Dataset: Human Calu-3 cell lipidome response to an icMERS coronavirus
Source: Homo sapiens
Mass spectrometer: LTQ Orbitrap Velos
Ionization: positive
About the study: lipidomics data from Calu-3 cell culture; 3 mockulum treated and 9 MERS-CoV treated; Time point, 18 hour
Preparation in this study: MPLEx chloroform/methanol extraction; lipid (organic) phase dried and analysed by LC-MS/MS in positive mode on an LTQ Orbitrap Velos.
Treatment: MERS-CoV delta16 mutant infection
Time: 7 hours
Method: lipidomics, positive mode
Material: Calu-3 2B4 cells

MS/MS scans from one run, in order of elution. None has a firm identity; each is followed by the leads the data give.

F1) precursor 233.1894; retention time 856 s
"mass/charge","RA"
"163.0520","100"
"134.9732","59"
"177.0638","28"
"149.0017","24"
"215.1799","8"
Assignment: Ion formula C16H25O+; adduct and structure open. This scan alone may not settle the call. Much of the strong signal is not assigned to this ion.

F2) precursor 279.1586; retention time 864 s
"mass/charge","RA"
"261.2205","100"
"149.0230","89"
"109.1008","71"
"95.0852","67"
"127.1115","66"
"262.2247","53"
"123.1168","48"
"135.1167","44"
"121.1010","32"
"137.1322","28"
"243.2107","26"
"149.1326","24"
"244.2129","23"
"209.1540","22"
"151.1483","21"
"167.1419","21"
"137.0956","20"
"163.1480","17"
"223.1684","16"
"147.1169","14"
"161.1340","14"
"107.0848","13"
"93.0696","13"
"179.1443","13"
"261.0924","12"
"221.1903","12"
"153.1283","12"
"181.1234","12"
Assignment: Likely formula C16H22O4 ([M+H]+, ion C16H23O4+). (p = 0.95).
Peaks: 93.0696 C7H9+ loss of C9H14O4 | 95.0852 C7H11+ loss of C9H12O4 | 107.0848 C8H11+ loss of C8H12O4 | 109.1008 C8H13+ loss of C8H10O4 | 121.1010 C9H13+ loss of C7H10O4 | 123.1168 C9H15+ loss of C7H8O4 | 127.1115 C8H15O+ loss of C8H8O3 | 135.1167 C10H15+ loss of C6H8O4 | 137.0956 C9H13O+ loss of C7H10O3 | 137.1322 C10H17+ loss of C6H6O4 | 147.1169 C11H15+ loss of C5H8O4 | 149.0230 C8H5O3+ loss of C8H18O | 149.1326 C11H17+ loss of C5H6O4 | 151.1483 C11H19+ loss of C5H4O4 | 163.1480 C12H19+ loss of C4H4O4 | 167.1419 C11H19O+ loss of C5H4O3 | 209.1540 C13H21O2+ loss of C3H2O2 | 223.1684 C14H23O2+ loss of C2O2

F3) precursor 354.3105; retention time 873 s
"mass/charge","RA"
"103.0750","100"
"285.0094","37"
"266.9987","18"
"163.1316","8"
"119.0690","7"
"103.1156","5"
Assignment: Likely siloxane background ion. This scan alone may not settle the call. (p = 0.93)

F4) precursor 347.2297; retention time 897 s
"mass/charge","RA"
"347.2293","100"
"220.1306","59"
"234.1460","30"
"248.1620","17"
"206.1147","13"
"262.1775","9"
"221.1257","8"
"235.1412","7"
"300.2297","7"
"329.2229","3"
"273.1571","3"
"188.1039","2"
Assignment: Best ion formula, uncertain: C18H32N2NaO3+. (p = 0.56).
Peaks: 188.1039 C10H15NNaO+ loss of C8H17NO2 | 206.1147 C10H17NNaO2+ loss of C8H15NO | 220.1306 C11H19NNaO2+ loss of C7H13NO | 221.1257 C10H18N2NaO2+ loss of C8H14O | 234.1460 C12H21NNaO2+ loss of C6H11NO | 235.1412 C11H20N2NaO2+ loss of C7H12O | 248.1620 C13H23NNaO2+ loss of C5H9NO | 262.1775 C14H25NNaO2+ loss of C4H7NO | 273.1571 C14H22N2NaO2+ loss of C4H10O | 347.2293 precursor

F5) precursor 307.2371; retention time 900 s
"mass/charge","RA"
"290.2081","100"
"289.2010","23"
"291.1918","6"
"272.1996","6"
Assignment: Ion formula C18H31N2O2+; adduct and structure open. Another ion of the same compound would help confirm this.

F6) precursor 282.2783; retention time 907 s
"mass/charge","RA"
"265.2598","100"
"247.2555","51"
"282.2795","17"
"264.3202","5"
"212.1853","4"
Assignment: Best ion formula, uncertain: C18H36NO+. Much of the strong signal is not assigned to this ion.

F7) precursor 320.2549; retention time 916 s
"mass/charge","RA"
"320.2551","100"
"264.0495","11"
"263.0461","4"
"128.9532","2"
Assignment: Ion formula C18H35NNaO2+; adduct and structure open. Another ion of the same compound would help confirm this.

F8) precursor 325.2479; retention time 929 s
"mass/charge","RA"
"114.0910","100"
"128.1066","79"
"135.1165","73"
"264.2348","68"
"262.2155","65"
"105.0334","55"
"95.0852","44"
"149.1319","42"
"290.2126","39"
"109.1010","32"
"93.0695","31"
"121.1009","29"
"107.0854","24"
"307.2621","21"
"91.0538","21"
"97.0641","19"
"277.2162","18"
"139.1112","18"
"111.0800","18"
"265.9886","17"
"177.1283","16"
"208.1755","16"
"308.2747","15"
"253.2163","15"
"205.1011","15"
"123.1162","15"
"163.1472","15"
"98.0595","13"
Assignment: Best ion formula, uncertain: C18H33N2O3+. This scan alone may not settle the call. (p = 0.66).
Peaks: 91.0538 C7H7+ | 93.0695 C7H9+ | 95.0852 C7H11+ | 97.0641 C6H9O+ | 98.0595 C5H8NO+ | 105.0334 C7H5O+ | 107.0854 C8H11+ | 109.1010 C8H13+ | 111.0800 C7H11O+ | 114.0910 C6H12NO+ | 121.1009 C9H13+ | 123.1162 C9H15+ | 128.1066 C7H14NO+ loss of C11H19NO2 | 135.1165 C10H15+ loss of C8H18N2O3 | 139.1112 C9H15O+ loss of C9H18N2O2 | 149.1319 C11H17+ loss of C7H16N2O3 | 163.1472 C12H19+ loss of C6H14N2O3 | 253.2163 C16H29O2+ loss of C2H4N2O | 262.2155 C17H28NO+ loss of CH5NO2

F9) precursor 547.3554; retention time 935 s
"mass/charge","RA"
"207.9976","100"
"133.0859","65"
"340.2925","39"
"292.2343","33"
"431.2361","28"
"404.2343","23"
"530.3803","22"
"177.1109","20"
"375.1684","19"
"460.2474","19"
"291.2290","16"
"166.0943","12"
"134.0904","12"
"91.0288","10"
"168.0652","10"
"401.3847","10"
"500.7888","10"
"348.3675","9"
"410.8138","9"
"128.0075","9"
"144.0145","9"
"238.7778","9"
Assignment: By mass alone: 168.0652 C8H10NO3+, 133.0859 C6H13O3+, 91.0288 C5H3N2+. Possible markers: 133.0859 (polyethylene glycol unit).

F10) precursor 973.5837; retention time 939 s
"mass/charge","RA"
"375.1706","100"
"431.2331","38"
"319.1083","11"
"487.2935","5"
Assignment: Best ion formula, uncertain: C58H87O8P2+. (p = 0.83).
Peaks: 319.1083 C17H20O4P+ | 375.1706 C21H28O4P+ | 487.2935 C22H49O7P2+
Possible structures for C29H43O4P [2M+H]+ (probability): CC(C)(C)c1cc2c(c(C(C)(C)C)c1)OP(=O)(O)Oc1c(cc(C(C)(C)C)cc1C(C)(C)C)C2, p=0.30 | none of these, p=0.70

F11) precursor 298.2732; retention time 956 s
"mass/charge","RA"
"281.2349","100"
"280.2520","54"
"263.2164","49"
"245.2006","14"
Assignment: Ion formula C18H36NO2+; adduct and structure open. This scan alone may not settle the call. Much of the strong signal is not assigned to this ion.

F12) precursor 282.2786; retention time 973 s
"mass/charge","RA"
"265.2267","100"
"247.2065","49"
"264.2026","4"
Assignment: Best ion formula, uncertain: C18H36NO+. Much of the strong signal is not assigned to this ion.

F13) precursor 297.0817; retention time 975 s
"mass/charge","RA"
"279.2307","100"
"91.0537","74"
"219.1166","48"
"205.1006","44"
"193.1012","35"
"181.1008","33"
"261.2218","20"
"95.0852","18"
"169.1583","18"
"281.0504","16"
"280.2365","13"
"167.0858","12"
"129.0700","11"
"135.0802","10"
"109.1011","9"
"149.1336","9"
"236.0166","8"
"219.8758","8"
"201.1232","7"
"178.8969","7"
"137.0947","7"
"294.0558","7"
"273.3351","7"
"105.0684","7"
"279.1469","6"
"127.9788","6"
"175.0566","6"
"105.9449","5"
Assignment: By mass alone: 95.0852 C7H11+, 91.0537 C7H7+. Possible markers: 91.0537 (benzyl or tropylium).

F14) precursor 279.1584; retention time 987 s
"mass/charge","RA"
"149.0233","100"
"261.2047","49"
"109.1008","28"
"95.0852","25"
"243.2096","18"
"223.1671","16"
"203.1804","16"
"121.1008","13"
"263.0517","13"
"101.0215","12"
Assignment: Likely formula C16H22O4 ([M+H]+, ion C16H23O4+). (p = 0.85).
Peaks: 95.0852 C7H11+ loss of C9H12O4 | 109.1008 C8H13+ loss of C8H10O4 | 121.1008 C9H13+ loss of C7H10O4 | 149.0233 C8H5O3+ loss of C8H18O
Possible structures for C16H22O4 [M+H]+ (probability): Dibutyl phthalate, CCCCOC(=O)c1ccccc1C(=O)OCCCC, p=0.30 | Diisobutyl phthalate, CC(C)COC(=O)c1ccccc1C(=O)OCC(C)C, p=0.04 | Octyl hydrogen phthalate, CCCCCCCCOC(=O)c1ccccc1C(=O)O, p=0.03 | none of these, p=0.63

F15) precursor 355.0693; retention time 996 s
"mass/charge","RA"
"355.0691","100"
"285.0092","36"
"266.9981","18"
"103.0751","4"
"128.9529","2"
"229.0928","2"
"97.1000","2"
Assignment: Likely siloxane background ion. (p = 0.95)
